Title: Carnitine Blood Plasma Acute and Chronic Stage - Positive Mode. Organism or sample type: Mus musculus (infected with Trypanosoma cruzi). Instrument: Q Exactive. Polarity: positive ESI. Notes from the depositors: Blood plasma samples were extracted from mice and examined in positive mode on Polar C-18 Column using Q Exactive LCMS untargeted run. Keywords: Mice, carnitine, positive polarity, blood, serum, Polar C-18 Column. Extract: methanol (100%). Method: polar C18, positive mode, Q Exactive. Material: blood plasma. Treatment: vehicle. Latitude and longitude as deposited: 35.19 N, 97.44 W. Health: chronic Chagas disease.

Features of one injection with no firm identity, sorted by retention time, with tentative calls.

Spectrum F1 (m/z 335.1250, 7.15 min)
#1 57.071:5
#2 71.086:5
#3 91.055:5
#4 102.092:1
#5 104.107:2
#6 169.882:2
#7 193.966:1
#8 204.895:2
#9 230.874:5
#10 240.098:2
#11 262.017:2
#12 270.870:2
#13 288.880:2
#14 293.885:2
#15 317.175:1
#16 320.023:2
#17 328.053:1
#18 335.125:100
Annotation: [M+Na]+ of C19H20O4; a weak lead is Benzyl butyl phthalate, CCCCOC(=O)c1ccccc1C(=O)OCc1ccccc1 or something close to it.

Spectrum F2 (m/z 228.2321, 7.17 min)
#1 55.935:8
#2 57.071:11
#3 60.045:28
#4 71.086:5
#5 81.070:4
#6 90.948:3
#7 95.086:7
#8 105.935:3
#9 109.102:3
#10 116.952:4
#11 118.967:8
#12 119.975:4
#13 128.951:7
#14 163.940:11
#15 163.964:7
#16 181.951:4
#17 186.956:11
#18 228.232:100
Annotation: Ion C14H30NO+, likely [M+H]+ of C14H29NO; structure open.

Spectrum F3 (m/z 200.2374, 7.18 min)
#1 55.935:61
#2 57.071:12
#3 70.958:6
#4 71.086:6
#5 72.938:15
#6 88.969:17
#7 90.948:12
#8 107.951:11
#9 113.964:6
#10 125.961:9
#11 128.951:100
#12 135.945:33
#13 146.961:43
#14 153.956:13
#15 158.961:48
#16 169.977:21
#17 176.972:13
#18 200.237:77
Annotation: Best ion formula, uncertain: C13H30N+. The call may need more than this one scan. Much of the strong signal is not assigned to this ion.

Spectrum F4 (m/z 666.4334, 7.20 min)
#1 60.081:6 C3H10N+
#2 86.097:28 C5H12N+
#3 125.000:20 C2H6O4P+
#4 184.073:100 C5H15NO4P+
#5 666.433:6 C33H65NO10P+ precursor
Annotation: Tentatively the lipid PC 25:1;O2 (C33H64NO10P, [M+H]+). Confidence 0.70.

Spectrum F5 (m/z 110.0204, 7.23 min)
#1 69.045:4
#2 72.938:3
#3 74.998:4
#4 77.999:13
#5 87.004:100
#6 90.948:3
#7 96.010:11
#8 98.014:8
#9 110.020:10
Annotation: Probably not a sample metabolite as such: magnesium adduct ion, MgC2H4N3O+. A better scan would help confirm this. Confidence 0.90.

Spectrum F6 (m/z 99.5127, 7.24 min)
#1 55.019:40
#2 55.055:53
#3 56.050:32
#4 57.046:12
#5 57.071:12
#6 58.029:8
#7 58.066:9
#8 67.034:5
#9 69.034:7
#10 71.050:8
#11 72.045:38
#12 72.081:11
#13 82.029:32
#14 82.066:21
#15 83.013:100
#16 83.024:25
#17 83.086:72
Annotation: No confident match or formula.

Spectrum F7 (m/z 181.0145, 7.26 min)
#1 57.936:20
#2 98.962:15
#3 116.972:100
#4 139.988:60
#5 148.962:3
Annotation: Reads as inorganic or metal-containing ion. Confidence 0.80.

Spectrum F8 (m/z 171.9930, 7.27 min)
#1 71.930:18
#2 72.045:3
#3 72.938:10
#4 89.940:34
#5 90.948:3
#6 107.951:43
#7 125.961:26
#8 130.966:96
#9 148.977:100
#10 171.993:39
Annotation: Reads as inorganic or metal-containing ion. Confidence 0.80.

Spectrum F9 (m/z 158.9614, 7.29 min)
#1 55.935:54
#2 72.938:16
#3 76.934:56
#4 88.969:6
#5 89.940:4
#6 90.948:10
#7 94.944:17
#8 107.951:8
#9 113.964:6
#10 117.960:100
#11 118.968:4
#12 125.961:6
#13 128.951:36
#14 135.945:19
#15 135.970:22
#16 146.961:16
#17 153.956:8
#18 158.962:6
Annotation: Reads as inorganic or metal-containing ion. Confidence 0.80.

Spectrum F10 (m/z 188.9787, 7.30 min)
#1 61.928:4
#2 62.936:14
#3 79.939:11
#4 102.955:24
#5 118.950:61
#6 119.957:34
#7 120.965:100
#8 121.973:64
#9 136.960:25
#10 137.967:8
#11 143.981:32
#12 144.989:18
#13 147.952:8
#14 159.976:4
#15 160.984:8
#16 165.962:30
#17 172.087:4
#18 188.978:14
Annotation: Reads as inorganic or metal-containing ion. Confidence 0.80.

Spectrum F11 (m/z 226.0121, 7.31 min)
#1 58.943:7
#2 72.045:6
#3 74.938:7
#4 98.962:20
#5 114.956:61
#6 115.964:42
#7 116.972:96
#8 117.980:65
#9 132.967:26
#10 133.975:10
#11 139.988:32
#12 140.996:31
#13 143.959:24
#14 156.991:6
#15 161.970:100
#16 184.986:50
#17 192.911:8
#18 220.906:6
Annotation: Reads as inorganic or metal-containing ion. Confidence 0.80.

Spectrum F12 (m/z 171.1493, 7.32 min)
#1 55.055:16 C4H7+ (C5H12N2O lost)
#2 72.045:91 C3H6NO+ (C6H13N lost)
#3 83.086:24 C6H11+ (C3H8N2O lost)
#4 88.953:21
#5 89.071:84 C3H9N2O+ (C6H10 lost)
#6 94.061:4
#7 129.953:4
#8 171.149:100 C9H19N2O+ precursor
Annotation: Tentatively 3-Cyclohexyl-1,1-dimethylurea, CN(C)C(=O)NC1CCCCC1 (C9H18N2O, [M+H]+). Confidence 0.55.
Candidates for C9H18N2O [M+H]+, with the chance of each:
3-Cyclohexyl-1,1-dimethylurea, CN(C)C(=O)NC1CCCCC1 (55%)
something else (45%)

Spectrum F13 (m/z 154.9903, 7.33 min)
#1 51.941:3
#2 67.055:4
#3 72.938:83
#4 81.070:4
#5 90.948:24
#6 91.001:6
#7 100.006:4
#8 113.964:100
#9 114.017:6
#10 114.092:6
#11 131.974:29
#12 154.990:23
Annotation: Reads as inorganic or metal-containing ion. Confidence 0.80.

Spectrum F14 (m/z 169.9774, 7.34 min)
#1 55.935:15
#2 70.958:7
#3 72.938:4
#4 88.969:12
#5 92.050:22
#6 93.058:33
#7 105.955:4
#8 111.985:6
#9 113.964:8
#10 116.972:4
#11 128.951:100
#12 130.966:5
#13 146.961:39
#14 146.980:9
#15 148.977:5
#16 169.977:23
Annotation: Reads as inorganic or metal-containing ion. Confidence 0.80.

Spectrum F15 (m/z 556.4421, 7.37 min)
#1 87.045:3
#2 89.060:100 C4H9O2+
#3 133.086:56 C6H13O3+
#4 177.112:20 C8H17O4+
#5 371.227:53 C16H35O9+ (C12H27N lost)
Annotation: Likely Octaethylene glycol monododecyl ether, CCCCCCCCCCCCOCCOCCOCCOCCOCCOCCOCCOCCO or a close isomer (C28H58O9, [M+NH4]+). Likely class: Organooxygen compounds. Confidence 0.75.
Candidates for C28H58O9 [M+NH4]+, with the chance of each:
Octaethylene glycol monododecyl ether, CCCCCCCCCCCCOCCOCCOCCOCCOCCOCCOCCOCCO (75%)
something else (25%)
